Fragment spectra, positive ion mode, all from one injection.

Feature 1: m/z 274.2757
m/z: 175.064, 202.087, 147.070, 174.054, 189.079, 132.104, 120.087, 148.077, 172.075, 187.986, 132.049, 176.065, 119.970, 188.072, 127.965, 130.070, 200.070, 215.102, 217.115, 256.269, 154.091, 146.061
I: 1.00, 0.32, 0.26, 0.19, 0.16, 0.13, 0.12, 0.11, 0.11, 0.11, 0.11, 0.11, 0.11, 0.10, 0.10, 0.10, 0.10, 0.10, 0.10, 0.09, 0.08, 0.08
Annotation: Best ion formula, uncertain: C16H36NO2+. A better scan would help confirm this. Some main peaks are unassigned, so the spectrum may be mixed. tR 734 s.

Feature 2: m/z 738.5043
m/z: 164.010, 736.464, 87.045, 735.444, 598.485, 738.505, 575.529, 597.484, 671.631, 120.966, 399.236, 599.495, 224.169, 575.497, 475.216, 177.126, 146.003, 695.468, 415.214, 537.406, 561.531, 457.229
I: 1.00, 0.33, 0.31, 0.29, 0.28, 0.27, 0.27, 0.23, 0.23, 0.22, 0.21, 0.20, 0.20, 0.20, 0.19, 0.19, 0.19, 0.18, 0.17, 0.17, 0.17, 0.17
ion: -, -, C4H7O2+, -, -, C39H74NNaO8P+ precursor, -, C37H66NaO4+ (loss of C2H8NO4P), -, -, -, -, -, -, -, C10H18NaO+, -, C37H69NaO8P+ (loss of C2H5N), -, -, -, C21H39NaO7P+
Annotation: A weak lead: PE 34:2, C39H74NO8P, [M+Na]+. Confidence 0.57. tR 763 s.

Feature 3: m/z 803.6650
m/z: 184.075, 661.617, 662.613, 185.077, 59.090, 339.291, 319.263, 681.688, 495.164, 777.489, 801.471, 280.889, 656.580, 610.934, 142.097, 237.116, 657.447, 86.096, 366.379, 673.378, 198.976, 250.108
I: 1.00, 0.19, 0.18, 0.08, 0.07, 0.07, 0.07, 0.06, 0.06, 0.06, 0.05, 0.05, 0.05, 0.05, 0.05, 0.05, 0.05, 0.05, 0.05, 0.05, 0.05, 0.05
ion: -, -, -, -, -, -, C21H35O2+, C43H89N2O3+ (loss of C2H3O4P), -, -, -, -, -, -, -, -, -, C5H12N+, -, -, C2H4N2O7P+, C13H16NO4+
Annotation: Best ion formula, uncertain: C45H92N2O7P+. Confidence 0.79. tR 798 s.

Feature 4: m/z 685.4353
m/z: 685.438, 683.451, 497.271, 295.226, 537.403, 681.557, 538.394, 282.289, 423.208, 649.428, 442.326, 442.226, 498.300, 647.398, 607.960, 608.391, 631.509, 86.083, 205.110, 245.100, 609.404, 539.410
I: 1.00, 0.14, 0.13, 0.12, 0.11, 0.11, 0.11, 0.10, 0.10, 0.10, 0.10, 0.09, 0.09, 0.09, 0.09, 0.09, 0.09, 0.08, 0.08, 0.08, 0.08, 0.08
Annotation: The ion is C42H63NaO4P+. Another ion of the same compound would help confirm this. tR 769 s.

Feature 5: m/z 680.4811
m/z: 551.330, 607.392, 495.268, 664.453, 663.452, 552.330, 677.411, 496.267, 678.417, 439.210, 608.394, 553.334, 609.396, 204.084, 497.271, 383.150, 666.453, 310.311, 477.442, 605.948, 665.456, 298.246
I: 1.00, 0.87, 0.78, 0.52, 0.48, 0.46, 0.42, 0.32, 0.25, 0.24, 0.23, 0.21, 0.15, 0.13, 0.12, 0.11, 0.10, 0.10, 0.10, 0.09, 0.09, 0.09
ion: C34H48O4P+ (loss of C8H19N), C38H56O4P+ (loss of C4H11N), C30H40O4P+ (loss of C12H27N), C41H63NO4P+ (loss of CH4), C42H64O4P+ (loss of NH3), -, -, -, -, -, -, -, -, -, -, -, -, C20H40NO+, -, -, -, -
Annotation: Best ion formula, uncertain: C42H67NO4P+. Class: Organic phosphoric acids and derivatives. Confidence 0.86. tR 771 s.

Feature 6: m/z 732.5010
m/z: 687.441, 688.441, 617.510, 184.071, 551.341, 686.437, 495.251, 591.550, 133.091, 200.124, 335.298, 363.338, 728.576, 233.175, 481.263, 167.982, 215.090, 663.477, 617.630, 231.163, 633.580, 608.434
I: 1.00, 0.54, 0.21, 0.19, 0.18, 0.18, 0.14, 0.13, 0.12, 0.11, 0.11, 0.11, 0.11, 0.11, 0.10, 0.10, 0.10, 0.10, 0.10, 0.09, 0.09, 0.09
ion: C40H64O7P+ (loss of C2H7N), -, -, -, -, -, C26H40O7P+, -, -, -, -, -, -, C12H25O4+, -, -, -, C39H68O6P+ (loss of C3H3NO), -, -, -, -
Annotation: A weak lead: PC O-34:8, C42H70NO7P, [M+H]+. A better scan would help confirm this. Confidence 0.61. tR 781 s.

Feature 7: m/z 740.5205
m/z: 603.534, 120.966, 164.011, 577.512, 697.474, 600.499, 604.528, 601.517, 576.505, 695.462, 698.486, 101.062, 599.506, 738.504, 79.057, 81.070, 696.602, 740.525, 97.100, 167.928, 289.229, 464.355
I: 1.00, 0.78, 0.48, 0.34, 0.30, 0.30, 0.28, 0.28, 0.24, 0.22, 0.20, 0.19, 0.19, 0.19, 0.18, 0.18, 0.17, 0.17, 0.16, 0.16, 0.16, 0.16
ion: C37H72NaO4+ (loss of C2H4NO4P), -, -, -, C37H71NaO8P+ (loss of C2H5N), -, -, C37H70NaO4+ (loss of C2H6NO4P), -, C37H69NaO8P+ (loss of C2H7N), -, -, -, -, -, C6H9+, -, C39H76NNaO8P+ precursor, C7H13+, -, -, -
Annotation: A weak lead: PE 34:1, C39H76NO8P, [M+Na]+. Confidence 0.69. tR 796 s.

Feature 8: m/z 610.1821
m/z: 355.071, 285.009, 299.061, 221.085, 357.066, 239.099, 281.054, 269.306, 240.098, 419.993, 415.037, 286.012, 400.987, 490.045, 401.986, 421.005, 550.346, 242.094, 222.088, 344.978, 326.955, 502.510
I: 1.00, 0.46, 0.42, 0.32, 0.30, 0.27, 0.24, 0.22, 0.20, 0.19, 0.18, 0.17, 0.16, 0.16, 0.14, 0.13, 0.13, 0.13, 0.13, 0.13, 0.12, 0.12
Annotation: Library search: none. Formula: undetermined. tR 751 s.

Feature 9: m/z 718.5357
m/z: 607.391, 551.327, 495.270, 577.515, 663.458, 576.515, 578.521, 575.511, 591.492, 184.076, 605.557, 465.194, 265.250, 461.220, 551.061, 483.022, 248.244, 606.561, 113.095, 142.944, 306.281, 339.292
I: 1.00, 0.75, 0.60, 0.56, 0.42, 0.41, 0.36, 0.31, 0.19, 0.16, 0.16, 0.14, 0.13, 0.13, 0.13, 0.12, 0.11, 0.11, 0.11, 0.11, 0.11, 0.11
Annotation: Best ion formula, uncertain: C39H77NO8P+. Some main peaks are unassigned, so the spectrum may be mixed. tR 778 s.

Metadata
Organism listed for the study: Homo sapiens
Acquired on: maXis
Preparation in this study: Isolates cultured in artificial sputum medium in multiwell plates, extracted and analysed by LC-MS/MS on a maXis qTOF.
Material: culture
Medium: artificial sputum medium
Study: CF Strains ASM Media
MassIVE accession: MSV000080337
